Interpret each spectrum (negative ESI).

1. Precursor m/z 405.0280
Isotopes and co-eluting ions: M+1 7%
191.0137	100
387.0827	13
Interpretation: Formula candidates: C10H17N2O11S2- (score 0.18, explains 74%). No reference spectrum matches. Observed at 21.1 min. Collision energy 35.

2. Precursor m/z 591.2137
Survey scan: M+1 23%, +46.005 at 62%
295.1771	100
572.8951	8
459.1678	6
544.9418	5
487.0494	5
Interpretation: Formula candidates: C35H31N2O7- (score 0.32, explains 56%). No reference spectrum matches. Observed at 21.3 min. Collision energy 35.

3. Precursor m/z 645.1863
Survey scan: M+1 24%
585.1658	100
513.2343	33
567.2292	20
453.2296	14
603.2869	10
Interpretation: Losses from the precursor: C2H4O2 to 585.1658. Formula candidates: C22H38N4O14PS- (score 0.28, explains 77%). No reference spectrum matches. Observed at 21.5 min. Collision energy 35.

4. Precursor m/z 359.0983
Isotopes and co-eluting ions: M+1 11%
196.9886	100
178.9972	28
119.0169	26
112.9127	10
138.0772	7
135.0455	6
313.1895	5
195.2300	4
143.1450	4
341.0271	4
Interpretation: Formula candidates: C9H20N4O9P- (score 0.12, explains 50%). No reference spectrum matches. Observed at 25.5 min. Collision energy 35.

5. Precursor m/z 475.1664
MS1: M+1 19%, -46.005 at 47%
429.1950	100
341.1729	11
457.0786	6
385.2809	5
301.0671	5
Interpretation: Formula candidates: C28H28FN2S2- (score 0.09, explains 46%). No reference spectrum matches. Observed at 20.7 min. Collision energy 35.

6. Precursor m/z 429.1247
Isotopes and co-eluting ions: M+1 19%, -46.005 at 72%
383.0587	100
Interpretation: Formula candidates: C23H20F3N2OS- (score 0.67, explains 76%). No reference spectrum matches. Observed at 24.8 min. Collision energy 35.

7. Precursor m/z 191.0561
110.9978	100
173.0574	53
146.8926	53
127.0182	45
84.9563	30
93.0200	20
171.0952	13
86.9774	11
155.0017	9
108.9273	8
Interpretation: Tentative composition C7H11O6-. This scan alone may not settle the call. Much of the strong signal is not assigned to this ion. The spectrum may be mixed. Observed at 23.4 min. Collision energy 35.

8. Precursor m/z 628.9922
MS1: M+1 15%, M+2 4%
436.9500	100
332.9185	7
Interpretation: Reads as inorganic or metal-containing ion. Observed at 20.9 min. Collision energy 35.

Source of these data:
Listed for the study as a whole: Petroselinum crispum, blank sample
Instrument: LTQ-FT (Thermo Fisher Scientific)
This injection: organism: Petroselinum crispum; tissue: shoot; cultivar: Paramount; treatment: greenhouse grown, 15N labeled
Project: LC-MS analysis of parsley
Repository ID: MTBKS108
